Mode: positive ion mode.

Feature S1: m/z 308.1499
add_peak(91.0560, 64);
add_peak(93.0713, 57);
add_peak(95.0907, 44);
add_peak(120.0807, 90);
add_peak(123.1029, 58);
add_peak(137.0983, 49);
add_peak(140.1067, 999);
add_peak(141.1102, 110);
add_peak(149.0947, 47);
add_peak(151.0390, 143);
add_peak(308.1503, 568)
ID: Tentative formulas, best first: C16H22NO5+ 0.65. Assuming C16H22NO5+: fragments: 151.0390 C8H7O3+, 140.1067 C8H14NO+, 120.0807 C8H10N+. Retention time: 3.4 min.

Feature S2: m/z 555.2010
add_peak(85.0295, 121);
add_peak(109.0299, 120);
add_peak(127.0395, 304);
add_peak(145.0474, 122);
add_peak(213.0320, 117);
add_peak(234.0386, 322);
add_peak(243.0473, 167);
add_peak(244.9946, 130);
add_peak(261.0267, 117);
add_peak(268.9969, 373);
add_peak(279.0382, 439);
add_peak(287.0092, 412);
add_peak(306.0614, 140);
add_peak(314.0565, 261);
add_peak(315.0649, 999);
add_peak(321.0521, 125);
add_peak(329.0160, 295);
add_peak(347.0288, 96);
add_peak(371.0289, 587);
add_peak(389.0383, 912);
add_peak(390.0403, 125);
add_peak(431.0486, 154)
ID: Small ions: 127.0395 C6H7O3+. Retention time: 4.5 min.

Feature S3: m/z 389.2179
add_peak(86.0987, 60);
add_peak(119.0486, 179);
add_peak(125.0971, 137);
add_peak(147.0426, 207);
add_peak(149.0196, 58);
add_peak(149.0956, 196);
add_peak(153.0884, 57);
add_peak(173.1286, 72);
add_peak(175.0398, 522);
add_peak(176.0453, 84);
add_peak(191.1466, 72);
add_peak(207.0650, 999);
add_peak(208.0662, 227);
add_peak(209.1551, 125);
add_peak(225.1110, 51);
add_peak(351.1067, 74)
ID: Neutral losses: C6H12O6 to 209.1551. Tentative composition C19H33O8+. This ion alone may not settle the call. Confidence 0.59. Retention time: 3.3 min.

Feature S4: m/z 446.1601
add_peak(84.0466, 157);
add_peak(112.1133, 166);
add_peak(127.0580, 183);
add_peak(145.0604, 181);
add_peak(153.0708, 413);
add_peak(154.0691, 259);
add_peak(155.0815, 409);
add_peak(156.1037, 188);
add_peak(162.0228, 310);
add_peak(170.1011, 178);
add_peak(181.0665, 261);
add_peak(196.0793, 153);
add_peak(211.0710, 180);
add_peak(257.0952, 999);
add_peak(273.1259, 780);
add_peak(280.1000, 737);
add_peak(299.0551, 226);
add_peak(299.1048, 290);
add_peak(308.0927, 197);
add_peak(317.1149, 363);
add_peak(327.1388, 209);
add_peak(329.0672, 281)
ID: Small ions: 155.0815 C7H11N2O2+, 153.0708 C12H9+, 145.0604 C5H9N2O3+. Tentative formulas, best first: C18H28N3O8S+ 0.25. Retention time: 3.5 min.

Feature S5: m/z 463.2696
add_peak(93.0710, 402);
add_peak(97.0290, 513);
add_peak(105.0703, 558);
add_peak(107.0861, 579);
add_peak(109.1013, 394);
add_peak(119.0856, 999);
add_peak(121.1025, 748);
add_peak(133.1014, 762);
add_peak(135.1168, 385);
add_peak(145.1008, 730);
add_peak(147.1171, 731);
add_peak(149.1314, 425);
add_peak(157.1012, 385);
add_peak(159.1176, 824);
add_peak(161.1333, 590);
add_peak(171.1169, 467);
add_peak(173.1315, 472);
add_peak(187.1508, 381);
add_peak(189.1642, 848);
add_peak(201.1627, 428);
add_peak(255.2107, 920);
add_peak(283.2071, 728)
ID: Neutral losses: C6H12O6 to 283.2071. Assigned ions: 255.2107 C19H27+, 189.1642 C14H21+, 159.1176 C12H15+, 119.0856 C9H11+. Tentative composition C26H39O7+. Confidence 0.50. Retention time: 4.7 min.

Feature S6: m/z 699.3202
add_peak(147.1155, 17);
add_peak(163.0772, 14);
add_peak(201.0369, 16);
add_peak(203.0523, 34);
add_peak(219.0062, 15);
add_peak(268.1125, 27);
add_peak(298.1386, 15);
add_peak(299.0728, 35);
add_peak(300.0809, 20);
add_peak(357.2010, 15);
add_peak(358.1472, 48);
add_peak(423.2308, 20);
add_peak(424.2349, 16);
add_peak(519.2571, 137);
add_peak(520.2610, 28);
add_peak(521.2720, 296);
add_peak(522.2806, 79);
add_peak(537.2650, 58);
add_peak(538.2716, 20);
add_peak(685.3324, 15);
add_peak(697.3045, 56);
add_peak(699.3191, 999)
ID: Neutral losses: C6H10O5 to 537.2650, C6H12O6 to 519.2571. Retention time: 4.2 min.

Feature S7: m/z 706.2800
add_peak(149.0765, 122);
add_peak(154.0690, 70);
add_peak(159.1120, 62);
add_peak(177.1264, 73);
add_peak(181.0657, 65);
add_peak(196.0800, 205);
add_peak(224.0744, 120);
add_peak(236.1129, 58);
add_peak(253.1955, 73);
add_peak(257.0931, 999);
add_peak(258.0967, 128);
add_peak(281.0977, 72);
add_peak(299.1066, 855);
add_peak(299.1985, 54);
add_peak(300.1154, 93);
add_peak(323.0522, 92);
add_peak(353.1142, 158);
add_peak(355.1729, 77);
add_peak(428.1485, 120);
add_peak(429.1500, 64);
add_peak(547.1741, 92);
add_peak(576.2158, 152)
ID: Tentative formulas, best first: C37H44N3O9S+ 0.11. Retention time: 4.3 min.

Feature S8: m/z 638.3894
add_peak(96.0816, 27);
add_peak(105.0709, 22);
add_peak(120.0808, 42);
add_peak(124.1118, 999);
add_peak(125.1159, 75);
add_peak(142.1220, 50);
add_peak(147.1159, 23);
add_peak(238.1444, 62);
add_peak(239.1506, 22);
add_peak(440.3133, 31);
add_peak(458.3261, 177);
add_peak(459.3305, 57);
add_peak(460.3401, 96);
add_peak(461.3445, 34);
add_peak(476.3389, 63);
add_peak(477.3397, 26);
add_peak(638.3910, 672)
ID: Neutral losses: C6H12O6 to 458.3261. Small ions: 124.1118 C8H14N+. Retention time: 4.3 min.

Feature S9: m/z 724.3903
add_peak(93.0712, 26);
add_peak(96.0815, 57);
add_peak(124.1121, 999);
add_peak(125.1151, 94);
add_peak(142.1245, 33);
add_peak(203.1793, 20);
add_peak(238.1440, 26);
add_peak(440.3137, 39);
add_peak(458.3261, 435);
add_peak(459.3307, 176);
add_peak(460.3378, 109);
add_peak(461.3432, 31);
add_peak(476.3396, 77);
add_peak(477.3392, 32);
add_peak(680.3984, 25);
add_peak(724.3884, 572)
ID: Fragment formulas: 458.3261 C28H44NO4+, 124.1121 C8H14N+. Tentative composition C37H58NO13+. Confidence 0.58. Retention time: 4.4 min.

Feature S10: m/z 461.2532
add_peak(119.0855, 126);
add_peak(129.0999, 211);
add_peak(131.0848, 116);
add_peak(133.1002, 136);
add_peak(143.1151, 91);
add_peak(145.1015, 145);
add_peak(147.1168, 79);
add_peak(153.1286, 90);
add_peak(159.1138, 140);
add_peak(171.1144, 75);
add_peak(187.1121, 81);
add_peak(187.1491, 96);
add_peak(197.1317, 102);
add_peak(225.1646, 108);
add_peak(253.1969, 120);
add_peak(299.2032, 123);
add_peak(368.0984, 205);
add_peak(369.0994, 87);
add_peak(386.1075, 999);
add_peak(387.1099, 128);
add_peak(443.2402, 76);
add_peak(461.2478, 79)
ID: Small ions: 147.1168 C11H15+, 145.1015 C11H13+, 119.0855 C9H11+. Retention time: 4.2 min.

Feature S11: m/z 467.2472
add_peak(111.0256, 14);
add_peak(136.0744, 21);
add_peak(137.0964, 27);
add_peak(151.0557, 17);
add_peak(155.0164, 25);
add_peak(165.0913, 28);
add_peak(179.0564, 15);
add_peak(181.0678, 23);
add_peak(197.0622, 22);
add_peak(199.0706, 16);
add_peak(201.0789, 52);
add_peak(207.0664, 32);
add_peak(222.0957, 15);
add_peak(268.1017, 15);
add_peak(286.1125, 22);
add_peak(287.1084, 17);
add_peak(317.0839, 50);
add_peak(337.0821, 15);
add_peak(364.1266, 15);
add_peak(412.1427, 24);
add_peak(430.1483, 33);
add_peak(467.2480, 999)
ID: C20H36N4NaO7+; most likely C20H36N4O7 as [M+Na]+. No structure assigned. This ion alone may not settle the call. Confidence 0.72. Retention time: 3.4 min.

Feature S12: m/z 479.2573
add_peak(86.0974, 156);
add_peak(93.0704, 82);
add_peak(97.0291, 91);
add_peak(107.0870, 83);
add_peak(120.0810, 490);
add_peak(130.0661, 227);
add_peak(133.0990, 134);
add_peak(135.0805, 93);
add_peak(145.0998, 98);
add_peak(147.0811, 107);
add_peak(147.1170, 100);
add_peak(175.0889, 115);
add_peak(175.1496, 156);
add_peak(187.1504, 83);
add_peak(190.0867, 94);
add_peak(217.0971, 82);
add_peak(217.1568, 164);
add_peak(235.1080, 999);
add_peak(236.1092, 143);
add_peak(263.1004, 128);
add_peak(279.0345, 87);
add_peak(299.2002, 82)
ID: Small ions: 147.1170 C11H15+, 135.0805 C9H11O+, 120.0810 C8H10N+, 97.0291 C5H5O2+, 93.0704 C7H9+. Possible markers: 120.0810 (phenylalanine immonium). Retention time: 4.2 min.

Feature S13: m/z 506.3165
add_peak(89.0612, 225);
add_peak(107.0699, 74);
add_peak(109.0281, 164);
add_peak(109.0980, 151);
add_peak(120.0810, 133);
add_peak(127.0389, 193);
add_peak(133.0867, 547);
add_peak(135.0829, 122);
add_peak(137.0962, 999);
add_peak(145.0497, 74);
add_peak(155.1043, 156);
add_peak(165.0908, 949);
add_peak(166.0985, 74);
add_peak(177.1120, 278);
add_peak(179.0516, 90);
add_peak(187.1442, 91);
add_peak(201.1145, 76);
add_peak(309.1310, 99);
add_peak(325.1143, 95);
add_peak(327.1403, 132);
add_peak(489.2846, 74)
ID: Small ions: 137.0962 C9H13O+, 133.0867 C6H13O3+, 120.0810 C8H10N+, 107.0699 C4H11O3+. Possible markers: 133.0867 (polyethylene glycol unit). Retention time: 3.5 min.

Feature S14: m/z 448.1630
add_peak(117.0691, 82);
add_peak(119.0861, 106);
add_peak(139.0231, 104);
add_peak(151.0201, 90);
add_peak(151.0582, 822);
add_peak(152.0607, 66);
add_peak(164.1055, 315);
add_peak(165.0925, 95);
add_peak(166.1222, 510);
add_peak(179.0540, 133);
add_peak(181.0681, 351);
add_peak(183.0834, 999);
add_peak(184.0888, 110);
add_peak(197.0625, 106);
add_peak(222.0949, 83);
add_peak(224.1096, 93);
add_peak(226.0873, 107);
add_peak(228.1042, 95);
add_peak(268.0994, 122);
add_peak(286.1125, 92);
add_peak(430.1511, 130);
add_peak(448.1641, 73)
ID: Neutral losses: H2O to 430.1511, C6H12O6 to 268.0994. Small ions: 119.0861 C9H11+. Retention time: 3.7 min.

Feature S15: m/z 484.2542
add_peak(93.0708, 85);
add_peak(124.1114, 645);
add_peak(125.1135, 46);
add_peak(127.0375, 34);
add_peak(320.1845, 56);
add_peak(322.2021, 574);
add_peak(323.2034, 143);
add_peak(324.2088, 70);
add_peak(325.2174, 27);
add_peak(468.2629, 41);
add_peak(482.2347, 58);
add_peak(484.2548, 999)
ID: Neutral losses: C6H10O5 to 322.2021. Fragment formulas: 325.2174 C22H29O2+, 322.2021 C18H28NO4+, 320.1845 C18H26NO4+, 124.1114 C8H14N+, 93.0708 C7H9+. C24H38NO9+; most likely C24H37NO9 as [M+H]+. No structure assigned. Confidence 0.83. Retention time: 3.7 min.

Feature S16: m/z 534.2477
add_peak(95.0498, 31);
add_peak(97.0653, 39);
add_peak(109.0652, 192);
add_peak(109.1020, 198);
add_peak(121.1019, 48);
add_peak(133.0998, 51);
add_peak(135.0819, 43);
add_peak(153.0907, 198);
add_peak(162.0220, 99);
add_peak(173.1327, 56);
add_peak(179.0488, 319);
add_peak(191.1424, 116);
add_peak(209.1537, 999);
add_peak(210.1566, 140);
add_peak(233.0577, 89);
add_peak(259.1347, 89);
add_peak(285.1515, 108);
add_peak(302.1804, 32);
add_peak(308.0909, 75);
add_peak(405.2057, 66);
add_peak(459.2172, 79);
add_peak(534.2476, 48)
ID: Fragment formulas: 209.1537 C13H21O2+, 153.0907 C9H13O2+, 109.1020 C8H13+, 109.0652 C7H9O+. C23H40N3O9S+; most likely C23H39N3O9S as [M+H]+. No structure assigned. Likely class: Carboxylic acids and derivatives. Confidence 0.87. Retention time: 3.3 min.

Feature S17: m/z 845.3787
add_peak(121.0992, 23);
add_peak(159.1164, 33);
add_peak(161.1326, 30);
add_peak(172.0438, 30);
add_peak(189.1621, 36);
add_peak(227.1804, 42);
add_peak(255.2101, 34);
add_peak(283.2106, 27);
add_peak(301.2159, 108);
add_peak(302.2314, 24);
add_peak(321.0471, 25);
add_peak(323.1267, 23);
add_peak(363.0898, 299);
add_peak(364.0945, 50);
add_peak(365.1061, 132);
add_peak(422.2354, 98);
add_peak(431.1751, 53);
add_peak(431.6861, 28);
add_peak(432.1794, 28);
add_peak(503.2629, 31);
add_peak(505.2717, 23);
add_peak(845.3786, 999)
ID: Peaks explained: 365.1061 C12H22NaO11+, 363.0898 C12H20NaO11+. Tentative composition C38H62NaO19+. Confidence 0.86. Retention time: 4.7 min.

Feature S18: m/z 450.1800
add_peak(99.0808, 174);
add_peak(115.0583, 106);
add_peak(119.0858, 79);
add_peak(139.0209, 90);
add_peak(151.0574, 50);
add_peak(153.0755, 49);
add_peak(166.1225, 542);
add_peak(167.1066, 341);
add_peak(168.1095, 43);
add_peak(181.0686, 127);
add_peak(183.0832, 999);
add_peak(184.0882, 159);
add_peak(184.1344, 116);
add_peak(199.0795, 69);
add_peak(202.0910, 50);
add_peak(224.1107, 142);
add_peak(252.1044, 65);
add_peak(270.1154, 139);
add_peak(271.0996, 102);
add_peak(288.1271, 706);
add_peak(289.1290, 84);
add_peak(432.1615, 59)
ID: Neutral losses: C6H10O5 to 288.1271, C6H12O6 to 270.1154. Tentative formulas, best first: C19H32NO9S+ 0.83. The first would be C19H28O9S as [M+NH4]+. Assuming C19H32NO9S+: peaks explained: 288.1271 C13H22NO4S+, 183.0832 C10H15OS+, 166.1225 C10H16NO+. Retention time: 3.9 min.

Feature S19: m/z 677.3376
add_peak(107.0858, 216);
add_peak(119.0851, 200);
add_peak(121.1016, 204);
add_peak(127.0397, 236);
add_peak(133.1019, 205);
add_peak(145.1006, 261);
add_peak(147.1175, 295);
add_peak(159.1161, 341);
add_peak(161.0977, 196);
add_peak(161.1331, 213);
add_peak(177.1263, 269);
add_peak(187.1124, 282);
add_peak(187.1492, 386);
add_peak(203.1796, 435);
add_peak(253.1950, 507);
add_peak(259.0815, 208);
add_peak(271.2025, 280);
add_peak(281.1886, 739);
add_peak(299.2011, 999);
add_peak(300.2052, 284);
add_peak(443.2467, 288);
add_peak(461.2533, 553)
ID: Tentative composition C32H53O15+. A better scan would help confirm this. Confidence 0.77. Retention time: 4.2 min.

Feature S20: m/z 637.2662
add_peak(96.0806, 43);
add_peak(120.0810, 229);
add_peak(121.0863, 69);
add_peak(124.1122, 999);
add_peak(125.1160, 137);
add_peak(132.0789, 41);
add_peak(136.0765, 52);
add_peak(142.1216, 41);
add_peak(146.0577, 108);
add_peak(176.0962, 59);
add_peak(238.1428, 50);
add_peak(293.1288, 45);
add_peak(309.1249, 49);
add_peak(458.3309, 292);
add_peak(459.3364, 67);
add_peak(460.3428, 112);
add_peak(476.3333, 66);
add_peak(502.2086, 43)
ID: Small ions: 136.0765 C8H10NO+, 124.1122 C8H14N+, 120.0810 C8H10N+. Possible markers: 120.0810 (phenylalanine immonium). Retention time: 4.3 min.

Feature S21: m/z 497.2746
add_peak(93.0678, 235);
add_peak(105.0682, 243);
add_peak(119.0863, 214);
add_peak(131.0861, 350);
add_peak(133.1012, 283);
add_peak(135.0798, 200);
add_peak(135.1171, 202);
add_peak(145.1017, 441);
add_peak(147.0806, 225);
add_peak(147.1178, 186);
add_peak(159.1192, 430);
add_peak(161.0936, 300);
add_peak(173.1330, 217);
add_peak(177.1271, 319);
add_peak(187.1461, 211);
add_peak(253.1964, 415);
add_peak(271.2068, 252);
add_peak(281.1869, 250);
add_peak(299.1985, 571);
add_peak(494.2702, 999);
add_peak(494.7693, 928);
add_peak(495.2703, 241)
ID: Fragment formulas: 253.1964 C19H25+, 145.1017 C11H13+, 131.0861 C10H11+. Tentative composition C26H41O9+. Much of the strong signal is not assigned to this ion. Retention time: 4.4 min.

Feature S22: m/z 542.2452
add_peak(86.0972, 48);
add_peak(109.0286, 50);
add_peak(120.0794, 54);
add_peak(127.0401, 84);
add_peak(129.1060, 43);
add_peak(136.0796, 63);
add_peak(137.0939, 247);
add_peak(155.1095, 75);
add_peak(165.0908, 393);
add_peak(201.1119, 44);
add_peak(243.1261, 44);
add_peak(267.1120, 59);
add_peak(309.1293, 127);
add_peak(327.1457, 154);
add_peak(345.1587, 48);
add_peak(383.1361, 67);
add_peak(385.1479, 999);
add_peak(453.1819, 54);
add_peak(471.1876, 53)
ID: Composition C22H40NO14+; not identified further. This ion alone may not settle the call. Much of the strong signal is not assigned to this ion. Retention time: 3.5 min.

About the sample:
Source given for the study: food metagenome
Acquired on: maXis
Study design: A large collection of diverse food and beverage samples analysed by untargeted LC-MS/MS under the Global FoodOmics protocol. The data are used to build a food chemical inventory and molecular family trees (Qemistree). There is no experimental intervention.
Material: red bell pepper
Method: dilution 1x
Study: GFOP - subsets - Qemistree
